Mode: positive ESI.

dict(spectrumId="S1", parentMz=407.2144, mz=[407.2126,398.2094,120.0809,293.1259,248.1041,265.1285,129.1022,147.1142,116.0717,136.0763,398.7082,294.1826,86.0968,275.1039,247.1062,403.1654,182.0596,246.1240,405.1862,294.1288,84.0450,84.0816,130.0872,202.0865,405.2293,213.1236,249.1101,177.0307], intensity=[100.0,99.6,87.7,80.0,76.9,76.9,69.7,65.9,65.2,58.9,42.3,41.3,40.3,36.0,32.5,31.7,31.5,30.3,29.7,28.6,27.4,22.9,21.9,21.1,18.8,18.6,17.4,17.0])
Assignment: Small ions: 116.0717 C5H10NO2+, 86.0968 C5H12N+, 84.0816 C5H10N+. Commonly read as 86.0968 (leucine or isoleucine immonium), 84.0816 (lysine or pipecolate immonium), though other structures fit. Formula: undetermined. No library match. RT 2.9 min.

dict(spectrumId="S2", parentMz=323.1628, mz=[182.0837,164.0720,124.0759,86.0964,120.0816,136.0744,308.1235,213.1514,116.0722,321.1347,147.1118,183.0844,81.0672,262.1577,167.1457,321.1719,199.1803,130.0669,209.1330,110.0718,257.1318,262.1238,233.1246,305.2021,126.0905,304.1530,181.1304,183.1395], intensity=[100.0,63.7,34.0,22.8,22.3,19.5,14.5,12.1,8.4,8.3,8.2,7.5,7.3,7.0,6.4,6.3,6.2,6.1,6.0,5.8,5.8,5.8,5.7,5.7,5.5,5.4,5.3,5.2], annotation=["C9H12NO3+","C9H10NO2+","C7H10NO+","C5H12N+","C8H10N+","","","C12H21O3+","C5H10NO2+","","C6H15N2O2+","","","","C11H19O+","","","C9H8N+","","","C15H17N2O2+ loss of CH6O3","","","","C7H12NO+","","","C11H19O2+"])
Assignment: Best ion formula, uncertain: C16H23N2O5+. A better scan would help confirm this. Estimated probability 0.69. RT 2.9 min.

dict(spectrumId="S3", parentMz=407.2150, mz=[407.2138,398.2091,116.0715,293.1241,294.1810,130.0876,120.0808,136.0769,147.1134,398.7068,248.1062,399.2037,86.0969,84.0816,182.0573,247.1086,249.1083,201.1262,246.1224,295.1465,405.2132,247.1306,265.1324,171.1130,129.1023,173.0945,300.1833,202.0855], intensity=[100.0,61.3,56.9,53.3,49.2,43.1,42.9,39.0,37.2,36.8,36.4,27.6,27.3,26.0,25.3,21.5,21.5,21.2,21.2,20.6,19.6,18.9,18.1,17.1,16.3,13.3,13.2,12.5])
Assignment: Small ions: 116.0715 C5H10NO2+, 86.0969 C5H12N+, 84.0816 C5H10N+. Commonly read as 86.0969 (leucine or isoleucine immonium), 84.0816 (lysine or pipecolate immonium), though other structures fit. Formula: undetermined. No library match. RT 2.9 min.

dict(spectrumId="S4", parentMz=475.2232, mz=[229.1572,475.2259,219.0819,473.2434,247.0787,230.1576,86.0970,171.0791,116.0725,457.2108,147.0782,472.2609,247.1221,472.2982,120.0814,110.0698,473.2895,344.1309,456.2375,129.0999,173.1310,183.1144,235.1082,274.1555,185.1656,231.1544,213.1242,411.2034], intensity=[100.0,29.4,16.7,13.8,10.8,10.0,7.7,7.1,7.0,5.4,4.9,4.6,4.2,4.0,3.9,3.8,3.7,3.4,3.4,3.3,3.2,3.1,3.1,3.1,3.0,2.8,2.8,2.8], annotation=["","C20H35N4O7S+ precursor","","","","","C5H12N+","","C5H10NO2+","C20H33N4O6S+ loss of H2O","C5H11N2O3+","","","","","","","","","","","","","","","","",""])
Assignment: Ion C20H35N4O7S+, likely [M+H]+ of C20H34N4O7S; structure open. A better scan would help confirm this. Estimated probability 0.92. RT 2.9 min.
Ranked candidates for C20H34N4O7S [M+H]+: 8% CCC(C)C(NC(=O)C1CCCN1C(=O)C(CCSC)NC(=O)C(N)CC(=O)O)C(=O)O (in silico); 3% CSCCC(NC(=O)C(N)CC(=O)O)C(=O)N1CCCC1C(=O)NC(CC(C)C)C(=O)O (in silico); 89% not listed

dict(spectrumId="S5", parentMz=323.1632, mz=[182.0818,164.0709,136.0759,321.2164,126.0910,123.0817,86.0952,84.0813,165.0726,305.1397,124.0777,129.1025,321.1453,165.1292,321.1853,217.1445,227.1769,262.1495,120.0826,147.1142,197.1309,133.1029,130.0857,262.1277,127.0885,83.0842,84.0435,181.1010], intensity=[100.0,55.3,32.6,31.6,24.5,23.5,20.8,20.4,18.5,18.5,18.4,17.3,16.3,16.2,15.6,15.3,13.3,12.6,11.9,11.9,11.6,10.9,10.2,10.0,9.9,9.7,9.5,9.4], annotation=["C9H12NO3+","C9H10NO2+","C8H10NO+","","C7H12NO+","C8H11O+","C5H12N+","C5H10N+","","","C7H10NO+","C6H13N2O+","","C11H17O+","","","","","C8H10N+","C6H15N2O2+","C10H17N2O2+","C10H13+","C6H12NO2+","","C6H11N2O+","C6H11+","C4H6NO+","C14H13+"])
Assignment: Best ion formula, uncertain: C16H23N2O5+. A better scan would help confirm this. Estimated probability 0.59. RT 2.9 min.

dict(spectrumId="S6", parentMz=441.3083, mz=[441.3082,326.2462,229.1575,195.1515,116.0706,86.0960,185.1676,298.2536,213.1603,215.1414,439.2884,168.1398,196.1360,213.1259,439.2446,120.0810,187.1435,211.1451,129.1008,136.0755,110.0716,173.1338,328.2222,171.1121,114.0941,327.2508,183.1511,299.2472], intensity=[100.0,36.1,21.8,14.8,14.6,14.1,12.8,12.8,10.6,7.3,6.8,5.9,5.3,5.1,4.7,4.4,3.9,3.9,3.7,3.7,3.3,3.2,3.1,3.1,2.9,2.9,2.9,2.9], annotation=["C22H41N4O5+ precursor","C17H32N3O3+","","C11H19N2O+","C5H10NO2+","C5H12N+","C10H21N2O+","","C11H21N2O2+","C10H19N2O3+","","C10H18NO+","C11H18NO2+","","","C8H10N+","C9H19N2O2+","C11H19N2O2+","","C8H10NO+","C5H8N3+","C13H17+","C16H30N3O4+","C8H15N2O2+","","","C10H19N2O+",""])
Assignment: Ion C22H41N4O5+, likely [M+H]+ of C22H40N4O5; structure open. Estimated probability 0.72. RT 2.9 min.

dict(spectrumId="S7", parentMz=334.1706, mz=[334.1710,240.1612,86.0971,288.1634,222.1488,133.0320,120.0793,116.0685,241.1659,147.1130,137.0481,155.0861,223.1589,194.1580,136.0753,175.1209,177.1032,179.0846,166.0528,194.1152,162.0616,287.1999,289.1635,161.1317,332.1947,175.0534,268.1840,301.1630], intensity=[100.0,62.6,19.1,19.1,15.7,14.4,13.9,11.3,11.2,10.5,8.3,7.9,7.9,7.8,7.5,7.0,6.6,6.0,5.8,5.8,5.7,5.7,5.7,5.6,5.5,5.4,5.2,5.2], annotation=["C15H28NO5S+ precursor","C13H22NO3+ loss of C2H6O2S","C5H12N+","C14H26NO3S+ loss of CH2O2","C13H20NO2+","C5H9O2S+","","","","","","C12H11+","","","C8H10NO+","","","C14H11+","C5H12NO3S+","","","","","C12H17+","","","",""])
Assignment: Ion C15H28NO5S+, likely [M+H]+ of C15H27NO5S; structure open. A better scan would help confirm this. Estimated probability 0.85. RT 2.9 min.
Ranked candidates for C15H27NO5S [M+H]+: 13% CSCCC(NC(=O)CCCCCCCCC(=O)O)C(=O)O (in silico); 87% not listed

dict(spectrumId="S8", parentMz=232.1023, mz=[216.1039,184.0979,117.0377,232.1019,116.0700,86.0955,159.0911,143.0751,130.0640,133.0992,146.0602,185.1031,215.1298,118.0368,208.0866,144.0803,144.9439,175.0959,194.0499,194.1105,195.1138,187.1273,202.0526,145.0836,188.1342,196.1043,229.0416,203.1065], intensity=[100.0,89.9,85.5,29.4,20.3,18.5,17.8,17.5,17.3,17.3,16.1,14.7,13.1,12.4,10.7,9.6,9.6,9.1,8.9,8.9,8.9,7.7,7.7,7.5,7.5,7.5,7.5,7.2], annotation=["","C9H14NO3+ loss of CH4S","C5H9OS+","C10H18NO3S+ precursor","C5H10NO2+","C5H12N+","","","C9H8N+","","C9H8NO+ loss of CH10O2S","","","","","C10H10N+ loss of H8O3S","","","","","","","C8H12NO3S+ loss of C2H6","","","","",""])
Assignment: Ion formula C10H18NO3S+; adduct and structure open. Class: Carboxylic acids and derivatives. A better scan would help confirm this. Estimated probability 0.96. RT 2.9 min.

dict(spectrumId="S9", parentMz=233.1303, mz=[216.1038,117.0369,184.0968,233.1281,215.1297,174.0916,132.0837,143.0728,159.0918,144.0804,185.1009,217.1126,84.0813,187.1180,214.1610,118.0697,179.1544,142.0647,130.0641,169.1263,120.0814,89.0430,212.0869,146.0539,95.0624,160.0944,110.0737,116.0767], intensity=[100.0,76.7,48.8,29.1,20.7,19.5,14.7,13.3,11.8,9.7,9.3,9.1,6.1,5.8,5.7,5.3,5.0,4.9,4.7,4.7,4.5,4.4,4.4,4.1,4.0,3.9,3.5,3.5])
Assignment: [M+H]+ of C13H16N2O2; best candidate, uncertain: Tryptophan ethyl ester, CCOC(=O)C(N)Cc1c[nH]c2ccccc12. RT 2.9 min.

dict(spectrumId="S10", parentMz=431.2316, mz=[431.2295,169.0985,120.0815,316.1626,116.0697,86.0965,141.1021,429.2717,217.1353,300.1579,429.2170,229.1548,263.1435,185.1667,317.1716,215.1386,231.1729,84.0424,129.1051,201.1271,228.1360,429.3108,217.1544,429.7227,173.1299,213.1307,132.1037,170.0970], intensity=[100.0,53.8,40.8,38.1,26.4,25.0,23.9,23.2,20.6,20.2,19.9,18.2,16.8,15.3,14.7,14.4,13.7,13.6,13.6,12.5,11.7,11.7,11.5,11.1,10.0,10.0,9.4,9.4], annotation=["C22H31N4O5+ precursor","C8H13N2O2+","C8H10N+","","","C5H12N+","C7H13N2O+","","C13H17N2O+","","","C11H21N2O3+","C19H19O+","C10H21N2O+","","C10H19N2O3+","","","","C14H17O+","C10H18N3O3+","","C10H21N2O3+","","C8H17N2O2+","C15H17O+","C6H14NO2+","C12H12N+"])
Assignment: Best ion formula, uncertain: C22H31N4O5+. A better scan would help confirm this. Estimated probability 0.80. RT 3.0 min.

dict(spectrumId="S11", parentMz=344.2560, mz=[86.0959,213.1617,185.1658,227.1417,244.1698,344.2585,116.0709,227.1808,199.1822,342.7384,342.2462,199.1416,211.1485,120.0802,231.1749,186.1675,136.0760,229.1563,84.0796,342.1697,118.0866,245.1847,131.0856,84.0429,110.0716,299.1556,209.1461,147.1132], intensity=[100.0,66.1,39.7,28.4,26.3,24.1,19.5,19.2,18.1,17.8,14.7,13.2,13.2,12.0,11.9,11.7,11.2,10.7,10.4,10.2,9.7,9.6,9.4,8.9,8.5,8.5,7.8,7.6], annotation=["C5H12N+","C11H21N2O2+","C10H21N2O+","C11H19N2O3+","C16H22NO+","C17H34N3O4+ precursor","C5H10NO2+","","C11H23N2O+","","","","C16H19+","C8H10N+","C16H23O+","","C8H10NO+","C11H21N2O3+","C5H10N+","","C5H12NO2+","C12H25N2O3+ loss of C5H9NO","C10H11+","C4H6NO+","C5H8N3+","","","C6H15N2O2+"])
Assignment: Ion C17H34N3O4+, likely [M+H]+ of C17H33N3O4; structure open. Estimated probability 0.72. RT 3.0 min.
Ranked candidates for C17H33N3O4 [M+H]+: 19% Ile-Ile-Val, CCC(C)C(N)C(=O)NC(C(=O)NC(C(=O)O)C(C)C)C(C)CC; 5% Ile-Leu-Val, CCC(C)C(N)C(=O)NC(CC(C)C)C(=O)NC(C(=O)O)C(C)C; 5% Ile-Val-Leu, CCC(C)C(N)C(=O)NC(C(=O)NC(CC(C)C)C(=O)O)C(C)C; 5% Leu-Ile-Val, CCC(C)C(NC(=O)C(N)CC(C)C)C(=O)NC(C(=O)O)C(C)C; 4% Val-Ile-Leu, CCC(C)C(NC(=O)C(N)C(C)C)C(=O)NC(CC(C)C)C(=O)O; 62% not listed

dict(spectrumId="S12", parentMz=376.1868, mz=[376.1865,116.0708,279.1353,86.0959,120.0813,243.1448,374.2154,374.2401,215.1374,233.1341,359.1590,129.1026,110.0676,245.1898,339.1935,261.1150,360.2191,202.1251,360.1449,132.1037,136.0819,87.0995,187.1498,90.0547,174.0935,166.0504,221.1319,256.1069], intensity=[100.0,21.5,18.6,14.1,10.8,10.2,10.1,9.9,8.8,7.8,6.5,5.8,5.7,5.6,5.6,5.5,5.5,5.5,5.4,5.3,5.0,4.8,4.8,4.7,4.7,4.6,4.5,4.3], annotation=["C19H26N3O5+ precursor","C5H10NO2+","C14H19N2O4+ loss of C5H7NO","C5H12N+","C8H10N+","","","","C10H19N2O3+","C18H17+","C19H23N2O5+ loss of NH3","C6H13N2O+","","C17H25O+","","C15H17O4+","","C13H16NO+","","C6H14NO2+","","","C14H19+","C3H8NO2+","C11H12NO+","C8H8NO3+","",""])
Assignment: Best ion formula, uncertain: C19H26N3O5+. This ion alone may not settle the call. Estimated probability 0.65. RT 3.0 min.

dict(spectrumId="S13", parentMz=132.1028, mz=[86.0950,132.1033,116.0711,93.0207,105.0708,113.9622,117.0606], intensity=[100.0,83.0,9.3,7.7,7.4,6.0,4.4], annotation=["C5H12N+ loss of CH2O2","C6H14NO2+ precursor","C5H10NO2+ loss of CH4","","","",""])
Assignment: Tentatively Leucine, CC(C)CC(N)C(=O)O or a related isomer (C6H13NO2, [M+H]+). Class: Carboxylic acids and derivatives. A better scan would help confirm this. Estimated probability 0.58. RT 3.0 min.
Ranked candidates for C6H13NO2 [M+H]+: 58% Leucine, CC(C)CC(N)C(=O)O; 5% Isoleucine, CCC(C)C(N)C(=O)O; 37% not listed

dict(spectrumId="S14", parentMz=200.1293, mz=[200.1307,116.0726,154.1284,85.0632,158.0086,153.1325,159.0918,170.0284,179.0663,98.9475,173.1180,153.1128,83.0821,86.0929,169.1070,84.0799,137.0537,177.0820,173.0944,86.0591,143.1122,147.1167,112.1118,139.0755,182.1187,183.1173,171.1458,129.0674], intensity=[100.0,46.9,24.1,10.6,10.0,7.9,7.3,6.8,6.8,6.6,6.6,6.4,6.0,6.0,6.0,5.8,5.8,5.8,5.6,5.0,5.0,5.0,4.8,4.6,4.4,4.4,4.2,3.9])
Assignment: Ion C10H18NO3+, likely [M+H]+ of C10H17NO3; structure open. RT 3.0 min.

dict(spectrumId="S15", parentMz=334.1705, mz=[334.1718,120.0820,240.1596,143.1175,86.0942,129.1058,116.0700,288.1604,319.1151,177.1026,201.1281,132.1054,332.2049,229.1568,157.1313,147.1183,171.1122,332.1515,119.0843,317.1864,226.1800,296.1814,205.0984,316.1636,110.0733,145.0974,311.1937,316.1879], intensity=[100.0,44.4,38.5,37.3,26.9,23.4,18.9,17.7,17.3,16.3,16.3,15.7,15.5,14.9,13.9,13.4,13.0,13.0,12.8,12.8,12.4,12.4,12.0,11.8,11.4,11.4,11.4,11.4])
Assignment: Ion formula C15H28NO5S+; adduct and structure open. A better scan would help confirm this. RT 3.0 min.

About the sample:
Sample origin: Mus musculus
Mass spectrometer: maXis
Study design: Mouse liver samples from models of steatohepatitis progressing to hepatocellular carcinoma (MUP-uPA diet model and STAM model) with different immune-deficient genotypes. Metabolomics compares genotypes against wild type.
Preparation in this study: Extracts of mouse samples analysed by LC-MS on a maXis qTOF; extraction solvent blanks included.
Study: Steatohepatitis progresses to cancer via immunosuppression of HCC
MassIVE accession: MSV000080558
